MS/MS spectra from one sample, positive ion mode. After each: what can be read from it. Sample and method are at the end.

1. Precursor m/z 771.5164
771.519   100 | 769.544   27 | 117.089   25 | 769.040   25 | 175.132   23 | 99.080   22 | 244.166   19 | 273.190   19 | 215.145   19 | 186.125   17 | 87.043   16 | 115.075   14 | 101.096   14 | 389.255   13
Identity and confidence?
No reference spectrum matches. No formula scored well. Small ions: 115.075 C6H11O2+, 101.096 C6H13O+. Retention time: 520 s.

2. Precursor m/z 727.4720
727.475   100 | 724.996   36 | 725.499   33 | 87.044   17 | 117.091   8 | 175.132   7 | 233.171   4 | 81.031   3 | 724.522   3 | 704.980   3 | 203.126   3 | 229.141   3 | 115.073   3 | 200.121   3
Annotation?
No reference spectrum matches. No formula scored well. Small ions: 117.091 C6H13O2+, 87.044 C4H7O2+. Retention time: 516 s.

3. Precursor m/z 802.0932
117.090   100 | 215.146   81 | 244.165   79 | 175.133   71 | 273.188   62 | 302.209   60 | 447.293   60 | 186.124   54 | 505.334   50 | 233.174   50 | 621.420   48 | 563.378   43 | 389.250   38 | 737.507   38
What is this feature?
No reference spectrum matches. No formula scored well. Retention time: 527 s.

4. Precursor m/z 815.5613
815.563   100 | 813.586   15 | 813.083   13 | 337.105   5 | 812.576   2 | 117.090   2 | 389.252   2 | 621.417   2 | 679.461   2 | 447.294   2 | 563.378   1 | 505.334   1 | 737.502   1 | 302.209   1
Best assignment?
Best ion formula, uncertain: C42H82NNaO10P+. What was isolated is the M+1 isotope of that ion. Retention time: 529 s.

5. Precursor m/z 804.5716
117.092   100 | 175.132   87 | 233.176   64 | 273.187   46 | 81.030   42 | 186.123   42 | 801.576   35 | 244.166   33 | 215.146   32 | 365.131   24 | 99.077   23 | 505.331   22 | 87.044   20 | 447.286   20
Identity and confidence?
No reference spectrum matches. No formula scored well. Small ions: 87.044 C4H7O2+. Retention time: 522 s.

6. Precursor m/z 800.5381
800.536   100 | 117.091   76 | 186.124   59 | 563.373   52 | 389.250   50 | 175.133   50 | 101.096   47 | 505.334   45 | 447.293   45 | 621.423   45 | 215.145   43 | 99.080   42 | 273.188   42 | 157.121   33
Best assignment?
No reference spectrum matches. No formula scored well. Small ions: 117.091 C6H13O2+, 101.096 C6H13O+, 99.080 C6H11O+. Retention time: 529 s.

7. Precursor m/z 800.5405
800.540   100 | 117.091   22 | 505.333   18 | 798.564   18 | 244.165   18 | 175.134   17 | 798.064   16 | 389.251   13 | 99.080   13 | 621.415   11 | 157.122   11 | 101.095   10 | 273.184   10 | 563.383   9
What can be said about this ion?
Best ion formula, uncertain: C43H79NO10P+. A better scan would help confirm this. Retention time: 530 s.

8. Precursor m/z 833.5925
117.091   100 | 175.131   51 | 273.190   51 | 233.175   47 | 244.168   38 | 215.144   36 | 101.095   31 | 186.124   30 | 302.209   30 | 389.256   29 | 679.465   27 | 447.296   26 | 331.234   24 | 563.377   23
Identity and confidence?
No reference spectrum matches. No formula scored well. Small ions: 117.091 C6H13O2+. Retention time: 535 s.

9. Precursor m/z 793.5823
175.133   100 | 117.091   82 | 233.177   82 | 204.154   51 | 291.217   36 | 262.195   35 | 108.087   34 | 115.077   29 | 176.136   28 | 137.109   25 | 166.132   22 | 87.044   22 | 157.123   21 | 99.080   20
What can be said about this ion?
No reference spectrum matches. No formula scored well. Small ions: 117.091 C6H13O2+, 99.080 C6H11O+, 87.044 C4H7O2+. Retention time: 525 s.

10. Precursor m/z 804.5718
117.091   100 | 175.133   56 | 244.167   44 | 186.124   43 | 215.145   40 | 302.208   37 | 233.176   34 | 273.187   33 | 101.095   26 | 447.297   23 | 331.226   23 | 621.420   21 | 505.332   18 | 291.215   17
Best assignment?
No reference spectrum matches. No formula scored well. Small ions: 117.091 C6H13O2+. Retention time: 524 s.

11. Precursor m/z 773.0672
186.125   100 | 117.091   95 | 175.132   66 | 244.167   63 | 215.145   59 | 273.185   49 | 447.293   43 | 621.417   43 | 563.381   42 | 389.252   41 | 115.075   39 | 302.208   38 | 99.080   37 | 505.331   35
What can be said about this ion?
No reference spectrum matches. No formula scored well. Small ions: 117.091 C6H13O2+, 99.080 C6H11O+. Retention time: 516 s.

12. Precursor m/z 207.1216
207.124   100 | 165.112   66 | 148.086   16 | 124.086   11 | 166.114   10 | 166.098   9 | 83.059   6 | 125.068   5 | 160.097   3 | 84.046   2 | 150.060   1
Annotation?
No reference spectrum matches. No formula scored well. Mass differences fit C2H2O to 165.112. Small ions: 165.112 C7H17O4+, 148.086 C8H10N3+. Retention time: 519 s.

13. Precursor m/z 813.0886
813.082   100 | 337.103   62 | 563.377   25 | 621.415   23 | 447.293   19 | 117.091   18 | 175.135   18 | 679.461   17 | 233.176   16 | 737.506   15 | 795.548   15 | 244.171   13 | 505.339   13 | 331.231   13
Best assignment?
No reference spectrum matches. No formula scored well. Small ions: 117.091 C6H13O2+. Retention time: 530 s.

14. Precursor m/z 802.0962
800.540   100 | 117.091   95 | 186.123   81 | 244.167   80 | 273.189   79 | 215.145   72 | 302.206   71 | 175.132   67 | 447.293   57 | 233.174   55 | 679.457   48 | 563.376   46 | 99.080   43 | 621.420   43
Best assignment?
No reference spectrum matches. No formula scored well. Small ions: 117.091 C6H13O2+, 99.080 C6H11O+. Retention time: 529 s.

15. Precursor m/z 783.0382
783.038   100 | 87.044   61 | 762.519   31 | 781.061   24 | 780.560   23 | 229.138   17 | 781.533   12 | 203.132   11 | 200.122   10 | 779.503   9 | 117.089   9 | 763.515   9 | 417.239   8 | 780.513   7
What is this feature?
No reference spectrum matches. No formula scored well. Small ions: 87.044 C4H7O2+. Retention time: 534 s.

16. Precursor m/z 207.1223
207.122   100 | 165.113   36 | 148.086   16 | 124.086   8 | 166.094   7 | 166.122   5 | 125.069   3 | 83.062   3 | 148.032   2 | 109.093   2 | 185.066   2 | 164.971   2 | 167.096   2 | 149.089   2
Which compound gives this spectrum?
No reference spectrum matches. No formula scored well. Small ions: 165.113 C8H13N4+, 148.086 C8H10N3+, 124.086 C6H10N3+. Retention time: 518 s.

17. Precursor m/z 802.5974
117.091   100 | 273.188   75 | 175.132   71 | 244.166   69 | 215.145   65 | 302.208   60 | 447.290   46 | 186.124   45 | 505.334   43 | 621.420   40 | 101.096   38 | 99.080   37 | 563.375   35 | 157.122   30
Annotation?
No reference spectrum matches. No formula scored well. Small ions: 157.122 C9H17O2+, 117.091 C6H13O2+, 101.096 C6H13O+. Retention time: 526 s.

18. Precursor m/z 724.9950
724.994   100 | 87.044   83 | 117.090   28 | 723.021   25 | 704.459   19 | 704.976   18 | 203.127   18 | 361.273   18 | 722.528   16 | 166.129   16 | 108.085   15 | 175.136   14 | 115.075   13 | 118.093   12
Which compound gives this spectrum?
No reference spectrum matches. No formula scored well. Small ions: 115.075 C6H11O2+, 87.044 C4H7O2+. Retention time: 516 s.

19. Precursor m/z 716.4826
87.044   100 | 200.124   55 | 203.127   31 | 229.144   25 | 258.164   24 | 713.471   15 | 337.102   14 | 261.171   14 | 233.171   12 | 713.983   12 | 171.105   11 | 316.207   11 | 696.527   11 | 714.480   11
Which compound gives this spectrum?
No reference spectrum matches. No formula scored well. Small ions: 87.044 C4H7O2+. Retention time: 516 s.

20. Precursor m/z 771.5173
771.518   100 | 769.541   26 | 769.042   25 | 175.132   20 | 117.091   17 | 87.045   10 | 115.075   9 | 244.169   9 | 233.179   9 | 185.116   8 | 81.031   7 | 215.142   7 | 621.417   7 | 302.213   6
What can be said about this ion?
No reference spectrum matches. No formula scored well. Small ions: 117.091 C6H13O2+, 115.075 C6H11O2+. Retention time: 521 s.

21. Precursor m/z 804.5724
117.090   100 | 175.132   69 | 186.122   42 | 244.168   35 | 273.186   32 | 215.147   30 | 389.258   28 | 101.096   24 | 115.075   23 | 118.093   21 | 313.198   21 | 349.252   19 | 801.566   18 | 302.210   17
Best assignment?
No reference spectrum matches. No formula scored well. Small ions: 101.096 C6H13O+. Retention time: 522 s.

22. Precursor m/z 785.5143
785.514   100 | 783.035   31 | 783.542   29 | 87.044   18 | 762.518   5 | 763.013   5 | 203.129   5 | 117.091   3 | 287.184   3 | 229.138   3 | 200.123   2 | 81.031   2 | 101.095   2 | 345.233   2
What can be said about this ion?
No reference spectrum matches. No formula scored well. Small ions: 117.091 C6H13O2+, 87.044 C4H7O2+. Retention time: 533 s.

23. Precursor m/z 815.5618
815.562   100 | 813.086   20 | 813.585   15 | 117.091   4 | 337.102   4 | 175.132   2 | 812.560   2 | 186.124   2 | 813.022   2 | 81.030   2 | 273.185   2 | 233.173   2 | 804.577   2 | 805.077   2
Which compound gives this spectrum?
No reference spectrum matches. No formula scored well. Small ions: 117.091 C6H13O2+. Retention time: 521 s.

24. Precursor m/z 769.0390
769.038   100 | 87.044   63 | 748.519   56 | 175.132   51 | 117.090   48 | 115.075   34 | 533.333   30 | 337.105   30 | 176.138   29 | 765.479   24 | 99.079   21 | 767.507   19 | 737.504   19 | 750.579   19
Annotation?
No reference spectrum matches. No formula scored well. Small ions: 117.090 C6H13O2+, 115.075 C6H11O2+, 87.044 C4H7O2+. Retention time: 521 s.

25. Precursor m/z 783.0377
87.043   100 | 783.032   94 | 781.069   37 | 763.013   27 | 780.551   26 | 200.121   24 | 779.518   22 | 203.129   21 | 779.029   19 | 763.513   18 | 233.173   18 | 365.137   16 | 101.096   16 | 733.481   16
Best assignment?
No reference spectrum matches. No formula scored well. Small ions: 101.096 C6H13O+. Retention time: 532 s.

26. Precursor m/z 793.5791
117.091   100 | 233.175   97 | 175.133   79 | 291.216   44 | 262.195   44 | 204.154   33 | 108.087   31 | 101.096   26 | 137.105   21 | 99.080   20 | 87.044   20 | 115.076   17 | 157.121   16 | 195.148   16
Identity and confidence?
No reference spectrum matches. No formula scored well. Small ions: 117.091 C6H13O2+, 101.096 C6H13O+, 87.044 C4H7O2+. Retention time: 527 s.

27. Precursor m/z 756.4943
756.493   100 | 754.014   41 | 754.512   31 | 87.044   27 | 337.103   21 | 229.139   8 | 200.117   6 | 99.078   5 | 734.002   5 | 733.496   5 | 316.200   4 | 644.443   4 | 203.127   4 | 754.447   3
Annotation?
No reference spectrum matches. No formula scored well. Small ions: 87.044 C4H7O2+. Retention time: 523 s.

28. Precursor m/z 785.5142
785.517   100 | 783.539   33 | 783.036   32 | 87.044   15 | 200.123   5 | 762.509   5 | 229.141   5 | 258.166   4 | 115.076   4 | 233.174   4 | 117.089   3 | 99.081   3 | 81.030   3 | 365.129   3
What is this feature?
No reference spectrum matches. No formula scored well. Small ions: 115.076 C6H11O2+, 87.044 C4H7O2+. Retention time: 532 s.

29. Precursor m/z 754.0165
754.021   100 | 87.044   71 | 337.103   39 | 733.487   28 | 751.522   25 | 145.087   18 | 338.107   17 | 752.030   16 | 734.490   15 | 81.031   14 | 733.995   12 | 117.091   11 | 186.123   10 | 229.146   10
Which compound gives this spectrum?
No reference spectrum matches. No formula scored well. Small ions: 117.091 C6H13O2+, 87.044 C4H7O2+. Retention time: 526 s.

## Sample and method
Organism or sample type: Homo sapiens
MS platform: maXis
Sample: material: feces
Data set: Danone fermentation study
